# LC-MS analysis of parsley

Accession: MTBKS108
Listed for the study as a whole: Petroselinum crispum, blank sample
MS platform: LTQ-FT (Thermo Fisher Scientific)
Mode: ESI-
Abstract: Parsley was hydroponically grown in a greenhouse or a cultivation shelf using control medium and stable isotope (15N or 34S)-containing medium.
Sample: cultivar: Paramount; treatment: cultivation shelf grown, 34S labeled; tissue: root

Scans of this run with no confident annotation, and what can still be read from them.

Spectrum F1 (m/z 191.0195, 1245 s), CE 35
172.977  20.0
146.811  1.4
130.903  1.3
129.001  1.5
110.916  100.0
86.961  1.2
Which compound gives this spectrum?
Likely inorganic or metal-containing ion. The spectrum may be mixed.

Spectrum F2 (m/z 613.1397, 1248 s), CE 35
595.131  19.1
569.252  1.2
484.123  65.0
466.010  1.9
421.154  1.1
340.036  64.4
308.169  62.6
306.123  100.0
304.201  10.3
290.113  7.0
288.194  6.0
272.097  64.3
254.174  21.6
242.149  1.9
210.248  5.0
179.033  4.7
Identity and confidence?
Losses from the precursor: H2O to 595.131. Candidate ion formulas, none certain: C24H29ClF3N2O11- (score 0.42, explains 95%); C20H30N4O16P- (score 0.17, explains 93%).

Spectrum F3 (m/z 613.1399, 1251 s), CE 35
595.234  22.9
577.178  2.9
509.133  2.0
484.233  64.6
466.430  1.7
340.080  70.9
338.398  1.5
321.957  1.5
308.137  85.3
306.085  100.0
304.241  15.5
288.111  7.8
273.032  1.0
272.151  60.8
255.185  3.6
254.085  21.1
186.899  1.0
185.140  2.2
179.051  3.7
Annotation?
Ion formula probably C20H30N4O16P-.
Fragment ions: 272.151 C13H22NO5- | 288.111 C11H19N3O4P- | 306.085 C10H17N3O6P- | 308.137 C11H23N3O5P-
Ranked candidates for C20H31N4O16P [M-H]-: CMP-N-acetyl-beta-neuraminate, CC(=O)NC1C(O)CC(OP(=O)(O)OCC2OC(n3ccc(N)nc3=O)C(O)C2O)(C(=O)O)OC1C(O)C(O)CO: 0.39 | none of these: 0.61

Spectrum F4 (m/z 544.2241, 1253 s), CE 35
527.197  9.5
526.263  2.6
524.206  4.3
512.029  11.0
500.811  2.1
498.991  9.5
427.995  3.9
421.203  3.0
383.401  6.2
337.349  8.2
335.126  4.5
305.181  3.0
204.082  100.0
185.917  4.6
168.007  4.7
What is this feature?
Unassigned.

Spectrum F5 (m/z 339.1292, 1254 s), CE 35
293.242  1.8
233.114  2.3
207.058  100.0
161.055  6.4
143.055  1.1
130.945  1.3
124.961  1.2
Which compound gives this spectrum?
Ion formula probably C13H23O10-. A better scan would help confirm this. Much of the strong signal is not assigned to this ion.

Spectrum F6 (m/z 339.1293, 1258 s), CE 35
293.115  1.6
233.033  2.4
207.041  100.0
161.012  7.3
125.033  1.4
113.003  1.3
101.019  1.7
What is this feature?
Candidate ion formulas, none certain: C14H19N4O6- (score 0.13, explains 87%).

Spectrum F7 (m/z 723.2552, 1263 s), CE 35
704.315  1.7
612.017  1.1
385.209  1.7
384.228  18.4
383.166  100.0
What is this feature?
Candidate ion formulas, none certain: C40H39N2O11- (score 0.23, explains 87%).

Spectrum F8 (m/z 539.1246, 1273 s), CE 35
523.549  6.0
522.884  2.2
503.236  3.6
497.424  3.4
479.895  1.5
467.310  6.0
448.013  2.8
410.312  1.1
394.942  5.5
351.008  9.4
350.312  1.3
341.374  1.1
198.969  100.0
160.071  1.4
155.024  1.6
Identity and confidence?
Candidate ion formulas, none certain: C25H23N4O8S- (score 0.15, explains 42%).

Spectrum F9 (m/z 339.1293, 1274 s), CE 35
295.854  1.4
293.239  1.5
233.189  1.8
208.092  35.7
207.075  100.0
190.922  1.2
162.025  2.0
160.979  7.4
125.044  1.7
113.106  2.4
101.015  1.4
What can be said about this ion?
Composition C13H23O10-; not identified further. A better scan would help confirm this. Much of the strong signal is not assigned to this ion.

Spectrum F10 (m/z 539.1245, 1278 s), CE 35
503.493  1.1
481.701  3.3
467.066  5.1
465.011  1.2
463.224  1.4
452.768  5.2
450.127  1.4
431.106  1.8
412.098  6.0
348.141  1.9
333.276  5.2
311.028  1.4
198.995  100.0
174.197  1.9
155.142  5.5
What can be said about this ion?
Candidate ion formulas, none certain: C14H28N4O16P- (score 0.68, explains 64%). Assuming C14H28N4O16P-: peaks explained: 467.066 C10H20N4O15P-, 412.098 C9H23N3O13P-.

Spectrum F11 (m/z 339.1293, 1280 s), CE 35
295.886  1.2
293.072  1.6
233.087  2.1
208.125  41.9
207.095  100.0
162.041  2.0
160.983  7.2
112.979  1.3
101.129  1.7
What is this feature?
Composition C13H23O10-; not identified further. A better scan would help confirm this. Much of the strong signal is not assigned to this ion.

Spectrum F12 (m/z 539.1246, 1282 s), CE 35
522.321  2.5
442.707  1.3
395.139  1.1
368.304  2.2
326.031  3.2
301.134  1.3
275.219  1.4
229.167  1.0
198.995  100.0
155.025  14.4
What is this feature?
Candidate ion formulas, none certain: C25H23N4O8S- (score 0.09, explains 78%).

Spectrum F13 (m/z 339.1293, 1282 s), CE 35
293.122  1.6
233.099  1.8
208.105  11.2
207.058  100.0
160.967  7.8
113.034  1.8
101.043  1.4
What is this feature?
Composition C13H23O10-; not identified further. A better scan would help confirm this. Much of the strong signal is not assigned to this ion.

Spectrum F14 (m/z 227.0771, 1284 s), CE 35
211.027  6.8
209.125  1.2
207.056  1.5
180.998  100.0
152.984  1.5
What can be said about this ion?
Ion formula probably C7H15O8-. A better scan would help confirm this. Much of the strong signal is not assigned to this ion. The spectrum may be mixed.

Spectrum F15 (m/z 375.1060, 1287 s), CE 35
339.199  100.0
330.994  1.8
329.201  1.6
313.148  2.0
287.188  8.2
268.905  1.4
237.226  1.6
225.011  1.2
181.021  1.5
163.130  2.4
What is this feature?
Ion formula probably C13H24ClO10-. Another ion of the same compound would help confirm this. Much of the strong signal is not assigned to this ion.

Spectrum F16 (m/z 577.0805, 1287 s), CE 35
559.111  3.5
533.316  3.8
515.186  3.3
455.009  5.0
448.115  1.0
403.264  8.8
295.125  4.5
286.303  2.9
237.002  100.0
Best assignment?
Candidate ion formulas, none certain: C29H23O9P2- (score 0.10, explains 60%).
